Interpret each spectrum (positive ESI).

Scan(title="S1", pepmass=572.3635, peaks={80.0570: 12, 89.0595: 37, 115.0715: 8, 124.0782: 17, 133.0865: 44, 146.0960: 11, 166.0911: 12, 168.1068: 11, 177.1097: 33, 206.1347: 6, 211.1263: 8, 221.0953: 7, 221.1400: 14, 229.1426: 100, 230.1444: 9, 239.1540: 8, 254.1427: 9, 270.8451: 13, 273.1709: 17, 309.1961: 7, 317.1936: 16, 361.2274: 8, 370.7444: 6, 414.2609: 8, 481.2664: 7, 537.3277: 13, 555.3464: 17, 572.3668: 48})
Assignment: Best ion formula, uncertain: C26H54NO12+. A better scan would help confirm this. Estimated probability 0.79. Observed at 4.2 min.
Annotated peaks: m/z 89.0595 C4H9O2+ | m/z 146.0960 C10H12N+ | m/z 221.0953 C16H13O+ | m/z 221.1400 C13H19NO2+• | m/z 229.1426 C12H21O4+ | m/z 273.1709 C17H23NO2+• | m/z 537.3277 C26H49O11+ (H2O + NH3 lost) | m/z 572.3668 C26H54NO12+ (precursor)

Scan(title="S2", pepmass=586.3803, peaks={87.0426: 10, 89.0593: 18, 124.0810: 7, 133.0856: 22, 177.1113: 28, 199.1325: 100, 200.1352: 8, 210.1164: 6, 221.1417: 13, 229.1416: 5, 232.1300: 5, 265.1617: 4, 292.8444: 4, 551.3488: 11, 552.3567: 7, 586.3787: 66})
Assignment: Ion C27H56NO12+, likely [M+NH4]+ of C27H52O12; structure open. A better scan would help confirm this. Estimated probability 0.74. Observed at 4.2 min.
Annotated peaks: m/z 89.0593 C4H9O2+ | m/z 199.1325 C11H19O3+ | m/z 221.1417 C13H19NO2+• | m/z 229.1416 C12H21O4+ | m/z 586.3787 C27H56NO12+ (precursor)

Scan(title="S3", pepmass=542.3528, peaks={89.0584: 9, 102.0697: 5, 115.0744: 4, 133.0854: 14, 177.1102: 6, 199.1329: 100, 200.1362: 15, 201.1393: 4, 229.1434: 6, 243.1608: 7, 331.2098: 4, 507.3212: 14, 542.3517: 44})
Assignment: Best ion formula, uncertain: C25H52NO11+. A better scan would help confirm this. Estimated probability 0.81. Observed at 4.2 min.
Annotated peaks: m/z 115.0744 C6H11O2+ | m/z 199.1329 C11H19O3+ | m/z 229.1434 C12H21O4+ | m/z 542.3517 C25H52NO11+ (precursor)

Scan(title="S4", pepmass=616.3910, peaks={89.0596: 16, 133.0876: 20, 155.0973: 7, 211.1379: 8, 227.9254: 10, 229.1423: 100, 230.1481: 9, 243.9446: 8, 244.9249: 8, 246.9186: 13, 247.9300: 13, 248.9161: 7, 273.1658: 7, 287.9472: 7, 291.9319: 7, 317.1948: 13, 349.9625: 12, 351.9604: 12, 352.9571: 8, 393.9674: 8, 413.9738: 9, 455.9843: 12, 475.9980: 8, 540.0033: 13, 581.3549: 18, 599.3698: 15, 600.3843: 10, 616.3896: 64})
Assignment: Ion C28H58NO13+, likely [M+NH4]+ of C28H54O13; structure open. A better scan would help confirm this. Estimated probability 0.75. Observed at 4.2 min.
Annotated peaks: m/z 89.0596 C4H9O2+ | m/z 229.1423 C12H21O4+ | m/z 317.1948 C16H29O6+ | m/z 581.3549 C28H53O12+ (H2O + NH3 lost) | m/z 616.3896 C28H58NO13+ (precursor)

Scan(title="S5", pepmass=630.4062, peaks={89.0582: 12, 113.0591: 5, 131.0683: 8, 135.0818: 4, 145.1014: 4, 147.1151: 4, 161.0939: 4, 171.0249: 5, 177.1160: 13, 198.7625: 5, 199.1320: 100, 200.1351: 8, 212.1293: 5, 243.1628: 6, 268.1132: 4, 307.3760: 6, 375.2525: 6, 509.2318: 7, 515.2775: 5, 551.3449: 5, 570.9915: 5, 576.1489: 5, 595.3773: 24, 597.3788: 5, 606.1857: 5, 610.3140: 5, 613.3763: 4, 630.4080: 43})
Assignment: Ion C29H60NO13+, likely [M+NH4]+ of C29H56O13; structure open. A better scan would help confirm this. Estimated probability 0.78. Observed at 4.2 min.
Annotated peaks: m/z 113.0591 C6H9O2+ | m/z 145.1014 C11H13+ | m/z 199.1320 C11H19O3+ | m/z 268.1132 C20H14N+ | m/z 551.3449 C27H51O11+ (C2H9NO2 lost) | m/z 613.3763 C29H57O13+ (NH3 lost) | m/z 630.4080 C29H60NO13+ (precursor)

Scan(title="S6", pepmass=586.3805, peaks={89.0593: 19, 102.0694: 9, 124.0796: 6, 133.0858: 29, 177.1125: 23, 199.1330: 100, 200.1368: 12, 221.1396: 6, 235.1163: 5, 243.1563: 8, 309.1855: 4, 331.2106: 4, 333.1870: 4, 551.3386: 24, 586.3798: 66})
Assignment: Ion C27H56NO12+, likely [M+NH4]+ of C27H52O12; structure open. A better scan would help confirm this. Estimated probability 0.73. Observed at 4.2 min.
Annotated peaks: m/z 89.0593 C4H9O2+ | m/z 199.1330 C11H19O3+ | m/z 235.1163 C10H19O6+ | m/z 309.1855 C21H25O2+ | m/z 551.3386 C27H51O11+ (H2O + NH3 lost) | m/z 586.3798 C27H56NO12+ (precursor)

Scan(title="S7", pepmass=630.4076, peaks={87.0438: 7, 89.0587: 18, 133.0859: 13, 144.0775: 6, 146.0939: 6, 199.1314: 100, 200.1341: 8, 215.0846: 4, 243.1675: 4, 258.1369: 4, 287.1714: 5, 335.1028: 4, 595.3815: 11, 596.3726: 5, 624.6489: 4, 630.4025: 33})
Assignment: Ion C29H60NO13+, likely [M+NH4]+ of C29H56O13; structure open. A better scan would help confirm this. Estimated probability 0.78. Observed at 4.2 min.
Annotated peaks: m/z 87.0438 C4H7O2+ | m/z 89.0587 C4H9O2+ | m/z 199.1314 C11H19O3+ | m/z 215.0846 C17H11+ | m/z 630.4025 C29H60NO13+ (precursor)

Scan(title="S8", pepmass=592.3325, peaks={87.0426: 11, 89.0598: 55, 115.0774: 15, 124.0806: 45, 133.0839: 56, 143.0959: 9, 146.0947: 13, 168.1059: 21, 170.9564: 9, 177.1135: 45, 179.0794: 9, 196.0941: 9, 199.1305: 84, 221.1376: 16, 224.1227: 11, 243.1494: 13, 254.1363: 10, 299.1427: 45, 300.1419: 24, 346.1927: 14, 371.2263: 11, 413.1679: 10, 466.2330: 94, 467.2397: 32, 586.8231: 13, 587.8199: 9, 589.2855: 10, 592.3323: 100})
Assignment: Best ion formula, uncertain: C28H50NO12+. A better scan would help confirm this. Observed at 4.2 min.

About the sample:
Sample origin: Homo sapiens
Instrument: maXis
Study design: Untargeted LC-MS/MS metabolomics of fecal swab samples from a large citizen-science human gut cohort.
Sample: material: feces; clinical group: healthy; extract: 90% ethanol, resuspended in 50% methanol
Study: AmericanGut3K dataset
